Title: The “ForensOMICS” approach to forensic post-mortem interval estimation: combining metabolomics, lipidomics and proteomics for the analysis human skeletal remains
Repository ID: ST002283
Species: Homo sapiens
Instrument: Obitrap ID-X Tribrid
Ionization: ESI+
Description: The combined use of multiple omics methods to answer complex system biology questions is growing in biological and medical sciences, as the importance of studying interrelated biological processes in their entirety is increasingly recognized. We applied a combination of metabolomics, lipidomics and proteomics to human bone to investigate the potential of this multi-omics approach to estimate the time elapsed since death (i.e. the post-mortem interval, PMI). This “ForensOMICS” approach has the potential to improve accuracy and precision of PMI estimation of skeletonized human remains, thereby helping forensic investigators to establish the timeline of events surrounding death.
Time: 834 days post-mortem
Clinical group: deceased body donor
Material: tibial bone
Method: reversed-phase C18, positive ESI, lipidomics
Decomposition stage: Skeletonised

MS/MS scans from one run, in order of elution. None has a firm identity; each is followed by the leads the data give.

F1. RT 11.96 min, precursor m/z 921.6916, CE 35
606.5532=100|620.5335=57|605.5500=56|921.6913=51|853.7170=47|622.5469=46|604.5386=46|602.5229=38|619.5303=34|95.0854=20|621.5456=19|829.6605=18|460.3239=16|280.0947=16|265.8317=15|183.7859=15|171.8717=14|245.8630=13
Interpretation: Small ions: 95.0854 C7H11+. Formula: undetermined. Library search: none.

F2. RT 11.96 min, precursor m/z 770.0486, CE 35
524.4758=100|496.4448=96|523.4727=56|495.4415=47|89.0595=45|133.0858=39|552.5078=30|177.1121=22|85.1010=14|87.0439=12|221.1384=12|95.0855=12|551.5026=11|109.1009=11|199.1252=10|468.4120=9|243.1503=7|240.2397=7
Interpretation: Small ions: 109.1009 C8H13+, 95.0855 C7H11+, 89.0595 C4H9O2+, 87.0439 C4H7O2+, 85.1010 C6H13+. Formula: undetermined. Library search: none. The spectrum may be mixed.

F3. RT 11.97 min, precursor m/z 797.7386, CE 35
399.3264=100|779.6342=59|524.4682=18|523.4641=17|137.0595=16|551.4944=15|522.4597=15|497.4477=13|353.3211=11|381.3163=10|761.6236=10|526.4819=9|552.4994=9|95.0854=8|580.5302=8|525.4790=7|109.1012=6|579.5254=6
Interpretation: Best ion formula, uncertain: C49H98NO6+.

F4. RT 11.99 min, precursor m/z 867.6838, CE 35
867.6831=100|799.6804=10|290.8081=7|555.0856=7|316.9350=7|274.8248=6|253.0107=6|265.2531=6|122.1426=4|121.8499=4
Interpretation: Ion formula C53H96KO6+; adduct and structure open. This ion alone may not settle the call.

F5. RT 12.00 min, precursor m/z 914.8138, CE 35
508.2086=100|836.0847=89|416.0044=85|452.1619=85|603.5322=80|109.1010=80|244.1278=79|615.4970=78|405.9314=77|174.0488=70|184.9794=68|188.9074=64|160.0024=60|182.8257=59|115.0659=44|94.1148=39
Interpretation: Best ion formula, uncertain: C58H108NO6+. A better scan would help confirm this. Some main peaks are unassigned, so the spectrum may be mixed.

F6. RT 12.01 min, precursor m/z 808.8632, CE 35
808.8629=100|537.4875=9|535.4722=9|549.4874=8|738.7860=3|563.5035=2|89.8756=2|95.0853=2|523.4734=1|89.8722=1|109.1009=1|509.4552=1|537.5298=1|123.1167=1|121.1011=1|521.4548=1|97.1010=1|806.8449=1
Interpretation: Small ions: 123.1167 C9H15+, 121.1011 C9H13+, 109.1009 C8H13+, 97.1010 C7H13+, 95.0853 C7H11+. Formula: undetermined. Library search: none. The spectrum may be mixed.

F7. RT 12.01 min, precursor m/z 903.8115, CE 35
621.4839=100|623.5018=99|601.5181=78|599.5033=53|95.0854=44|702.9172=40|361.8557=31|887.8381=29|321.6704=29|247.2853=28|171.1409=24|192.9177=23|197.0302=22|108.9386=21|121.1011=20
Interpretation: Small ions: 121.1011 C9H13+, 95.0854 C7H11+. Formula: undetermined. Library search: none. The spectrum may be mixed.

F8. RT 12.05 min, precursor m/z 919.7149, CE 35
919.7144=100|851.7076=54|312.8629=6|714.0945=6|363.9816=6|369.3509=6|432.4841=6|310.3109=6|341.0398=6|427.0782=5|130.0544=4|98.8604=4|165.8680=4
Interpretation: Best ion formula, uncertain: C57H100KO6+.
Annotated peaks: 369.3509 C27H45+ | 851.7076 C55H95O6+ loss of C2H5K | 919.7144 C57H100KO6+ precursor

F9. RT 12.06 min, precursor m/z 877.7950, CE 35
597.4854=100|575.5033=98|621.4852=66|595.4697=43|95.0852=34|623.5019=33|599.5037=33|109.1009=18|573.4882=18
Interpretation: Best ion formula, uncertain: C54H105N2O6+. This ion alone may not settle the call. (p = 0.60) The spectrum may be mixed.
Annotated peaks: 95.0852 C7H11+ | 109.1009 C8H13+ | 575.5033 C37H67O4+ | 595.4697 C34H63N2O6+ | 597.4854 C34H65N2O6+

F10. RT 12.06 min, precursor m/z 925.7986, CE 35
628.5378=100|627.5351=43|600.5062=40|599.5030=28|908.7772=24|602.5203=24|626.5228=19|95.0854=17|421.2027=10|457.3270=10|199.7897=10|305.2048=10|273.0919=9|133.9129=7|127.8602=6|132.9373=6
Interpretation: Best ion formula, uncertain: C58H105N2O6+. This ion alone may not settle the call. (p = 0.79).
Annotated peaks: 95.0854 C7H11+ | 457.3270 C24H45N2O6+ | 599.5030 C39H67O4+ | 627.5351 C41H71O4+

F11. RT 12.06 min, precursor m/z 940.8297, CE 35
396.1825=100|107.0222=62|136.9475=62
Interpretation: Best ion formula, uncertain: C60H110NO6+. A better scan would help confirm this.

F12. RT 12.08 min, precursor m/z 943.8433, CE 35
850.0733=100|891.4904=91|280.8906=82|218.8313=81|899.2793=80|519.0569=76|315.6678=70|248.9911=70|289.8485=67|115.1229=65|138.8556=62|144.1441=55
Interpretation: Best ion formula, uncertain: C59H111N2O6+. This ion alone may not settle the call. Some main peaks are unassigned, so the spectrum may be mixed.

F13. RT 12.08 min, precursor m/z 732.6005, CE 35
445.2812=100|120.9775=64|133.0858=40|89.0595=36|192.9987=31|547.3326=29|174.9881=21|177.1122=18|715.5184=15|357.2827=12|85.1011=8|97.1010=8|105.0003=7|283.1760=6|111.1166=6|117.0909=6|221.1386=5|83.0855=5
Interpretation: Small ions: 117.0909 C6H13O2+, 111.1166 C8H15+, 97.1010 C7H13+, 89.0595 C4H9O2+, 85.1011 C6H13+, 83.0855 C6H11+. Formula: undetermined. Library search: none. The spectrum may be mixed.

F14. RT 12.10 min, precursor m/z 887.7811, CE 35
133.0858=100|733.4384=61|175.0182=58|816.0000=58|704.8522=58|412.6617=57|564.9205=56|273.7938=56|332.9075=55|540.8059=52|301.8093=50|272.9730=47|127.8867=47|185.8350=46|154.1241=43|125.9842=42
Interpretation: Ion formula C55H103N2O6+; adduct and structure open. This ion alone may not settle the call. Some main peaks are unassigned, so the spectrum may be mixed. The spectrum may be mixed.

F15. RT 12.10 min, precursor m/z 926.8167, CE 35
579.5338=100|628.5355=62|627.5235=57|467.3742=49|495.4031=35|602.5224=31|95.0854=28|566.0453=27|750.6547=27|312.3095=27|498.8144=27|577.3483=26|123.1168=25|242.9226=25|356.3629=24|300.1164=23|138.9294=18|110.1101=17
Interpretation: Best ion formula, uncertain: C59H108NO6+.

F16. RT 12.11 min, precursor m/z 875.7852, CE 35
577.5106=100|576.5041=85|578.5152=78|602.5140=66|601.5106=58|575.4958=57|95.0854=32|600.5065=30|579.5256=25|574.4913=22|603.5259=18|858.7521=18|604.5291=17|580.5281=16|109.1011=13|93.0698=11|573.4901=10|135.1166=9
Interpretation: Best ion formula, uncertain: C54H103N2O6+. (p = 0.55).
Possible structures for C54H99NO6 [M+NH4]+ (probability): CCCCCC=CCC=CCCCCCCCC(=O)OC(COC(=O)CCCCCCCC=CCCCCCCCN)COC(=O)CCCCCCCCCCCCCCC (in silico), p=7% | CCCCCC=CCC=CCCCCCCCC(=O)OCC(COC(=O)CCCCCCCC=CCCCCCCCN)OC(=O)CCCCCCCCCCCCCCC (in silico), p=4% | none of these, p=89%
Annotated peaks: 93.0698 C7H9+ | 95.0854 C7H11+ | 109.1011 C8H13+ | 135.1166 C10H15+ | 578.5152 C36H68NO4+ | 580.5281 C36H70NO4+ | 602.5140 C38H68NO4+ | 604.5291 C38H70NO4+ | 858.7521 C54H100NO6+ loss of NH3

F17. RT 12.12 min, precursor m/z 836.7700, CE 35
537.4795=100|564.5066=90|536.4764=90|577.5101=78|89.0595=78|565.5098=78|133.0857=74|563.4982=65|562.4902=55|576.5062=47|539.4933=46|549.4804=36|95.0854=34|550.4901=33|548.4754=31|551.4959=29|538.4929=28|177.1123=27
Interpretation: Ion formula C52H102NO6+; adduct and structure open.

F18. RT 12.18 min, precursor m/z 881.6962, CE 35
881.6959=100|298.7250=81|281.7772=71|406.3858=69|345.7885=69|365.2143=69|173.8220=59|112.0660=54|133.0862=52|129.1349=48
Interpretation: Best ion formula, uncertain: C54H98KO6+. This ion alone may not settle the call. Some main peaks are unassigned, so the spectrum may be mixed.

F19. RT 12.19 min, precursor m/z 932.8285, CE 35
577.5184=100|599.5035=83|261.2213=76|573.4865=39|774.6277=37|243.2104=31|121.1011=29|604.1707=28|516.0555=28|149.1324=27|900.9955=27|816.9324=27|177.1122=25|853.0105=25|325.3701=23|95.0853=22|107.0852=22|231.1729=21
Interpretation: Small ions: 149.1324 C11H17+, 121.1011 C9H13+, 107.0852 C8H11+, 95.0853 C7H11+. Formula: undetermined. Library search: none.

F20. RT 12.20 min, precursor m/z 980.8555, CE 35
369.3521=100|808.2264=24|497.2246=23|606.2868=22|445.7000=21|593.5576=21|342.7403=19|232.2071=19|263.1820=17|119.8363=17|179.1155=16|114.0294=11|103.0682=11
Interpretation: Best ion formula, uncertain: C63H112NO6+. The selected precursor is its M+2 isotope peak.

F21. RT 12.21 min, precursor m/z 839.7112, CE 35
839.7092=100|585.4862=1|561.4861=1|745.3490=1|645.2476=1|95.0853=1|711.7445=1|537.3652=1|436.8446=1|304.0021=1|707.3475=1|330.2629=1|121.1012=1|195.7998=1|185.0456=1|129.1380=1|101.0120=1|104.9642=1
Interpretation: Ion formula C52H96NaO6+; adduct and structure open. A better scan would help confirm this.

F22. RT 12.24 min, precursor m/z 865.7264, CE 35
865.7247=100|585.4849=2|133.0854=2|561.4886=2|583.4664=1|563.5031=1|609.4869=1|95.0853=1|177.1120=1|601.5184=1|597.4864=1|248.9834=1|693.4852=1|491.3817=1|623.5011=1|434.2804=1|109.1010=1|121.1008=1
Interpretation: C54H98NaO6+; most likely C54H98O6 as [M+Na]+. No structure assigned. Class: Glycerolipids. A better scan would help confirm this. (p = 0.90).
Annotated peaks: 95.0853 C7H11+ | 109.1010 C8H13+ | 121.1008 C9H13+ | 561.4886 C36H65O4+ | 563.5031 C36H67O4+ | 583.4664 C36H64NaO4+ | 601.5184 C39H69O4+ | 609.4869 C38H66NaO4+ | 623.5011 C39H68NaO4+ | 865.7247 C54H98NaO6+ precursor

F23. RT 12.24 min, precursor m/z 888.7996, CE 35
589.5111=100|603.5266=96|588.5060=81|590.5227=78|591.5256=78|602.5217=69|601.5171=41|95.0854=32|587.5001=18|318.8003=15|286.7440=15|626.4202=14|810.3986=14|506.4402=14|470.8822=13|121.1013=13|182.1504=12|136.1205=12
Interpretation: Ion formula C56H106NO6+; adduct and structure open.

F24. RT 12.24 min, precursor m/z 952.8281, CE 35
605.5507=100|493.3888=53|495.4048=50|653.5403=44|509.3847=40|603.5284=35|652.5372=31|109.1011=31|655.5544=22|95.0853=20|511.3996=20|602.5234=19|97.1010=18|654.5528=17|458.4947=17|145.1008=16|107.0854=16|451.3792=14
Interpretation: Ion formula C61H110NO6+; adduct and structure open. Class: Glycerolipids. A better scan would help confirm this. (p = 0.96).
Annotated peaks: 95.0853 C7H11+ | 97.1010 C7H13+ | 107.0854 C8H11+ | 109.1011 C8H13+ | 145.1008 C11H13+ | 451.3792 C28H51O4+ | 493.3888 C30H53O5+ | 495.4048 C30H55O5+ | 509.3847 C30H53O6+ | 511.3996 C30H55O6+ | 602.5234 C39H70O4+• | 605.5507 C39H73O4+ | 655.5544 C42H73NO4+•

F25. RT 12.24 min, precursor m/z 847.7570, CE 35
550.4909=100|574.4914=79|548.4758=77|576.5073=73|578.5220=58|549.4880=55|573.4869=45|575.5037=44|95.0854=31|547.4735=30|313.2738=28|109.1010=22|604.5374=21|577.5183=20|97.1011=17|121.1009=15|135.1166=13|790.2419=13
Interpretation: Ion formula C53H100NO6+; adduct and structure open. The selected precursor is its M+1 isotope peak.
